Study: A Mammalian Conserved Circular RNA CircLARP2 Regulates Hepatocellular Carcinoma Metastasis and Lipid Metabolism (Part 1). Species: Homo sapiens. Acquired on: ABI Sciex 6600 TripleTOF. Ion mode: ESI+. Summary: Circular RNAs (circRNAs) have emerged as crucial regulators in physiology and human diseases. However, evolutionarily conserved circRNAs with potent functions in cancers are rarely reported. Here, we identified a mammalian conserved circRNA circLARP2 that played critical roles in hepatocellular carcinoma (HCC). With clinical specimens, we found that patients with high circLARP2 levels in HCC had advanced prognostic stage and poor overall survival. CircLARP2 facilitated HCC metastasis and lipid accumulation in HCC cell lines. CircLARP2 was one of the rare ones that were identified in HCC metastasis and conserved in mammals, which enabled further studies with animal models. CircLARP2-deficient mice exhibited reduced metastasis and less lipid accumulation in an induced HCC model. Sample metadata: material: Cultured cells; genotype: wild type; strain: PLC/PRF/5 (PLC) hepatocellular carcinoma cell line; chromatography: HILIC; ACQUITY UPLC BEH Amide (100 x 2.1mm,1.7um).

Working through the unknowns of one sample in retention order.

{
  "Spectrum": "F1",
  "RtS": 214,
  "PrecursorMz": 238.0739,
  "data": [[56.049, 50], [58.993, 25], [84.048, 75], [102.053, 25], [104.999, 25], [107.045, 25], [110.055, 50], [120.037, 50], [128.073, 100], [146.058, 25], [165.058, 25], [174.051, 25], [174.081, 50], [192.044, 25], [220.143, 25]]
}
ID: Ion formula probably C8H16NO5S+. The call may need more than this one scan.

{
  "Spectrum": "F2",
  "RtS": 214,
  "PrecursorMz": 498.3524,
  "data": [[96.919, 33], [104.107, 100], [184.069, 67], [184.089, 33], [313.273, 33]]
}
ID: Ion formula probably C24H53NO7P+. (p = 0.72) The spectrum may be mixed.
Peak formulas, by exact mass: 313.273 C19H37O3+; 104.107 C5H14NO+
Possible structures for C24H52NO7P [M+H]+ (probability): 0.10 CCCCCCCCCCCCCCCCOOCC(O)COP(=O)([O-])OCC[N+](C)(C)C; 0.07 CCCCCCCCOC(COCCC(O)CCCCC)COP(=O)([O-])OCC[N+](C)(C)C (in silico); 0.05 1-O-(1-hydroxyhexadecyl)-glycero-3-phosphocholine, CCCCCCCCCCCCCCCC(O)OCC(O)COP(=O)([O-])OCC[N+](C)(C)C; 0.78 other

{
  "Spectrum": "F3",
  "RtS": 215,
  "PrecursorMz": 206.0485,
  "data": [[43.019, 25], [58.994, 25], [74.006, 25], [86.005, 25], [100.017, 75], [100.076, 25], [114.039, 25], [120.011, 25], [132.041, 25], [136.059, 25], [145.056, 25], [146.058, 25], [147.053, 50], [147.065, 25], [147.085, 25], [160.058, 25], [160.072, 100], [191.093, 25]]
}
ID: Mass differences fit C5H8O4 to 74.006. Formula candidates: C7H12NO4S+ 0.42. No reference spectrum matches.
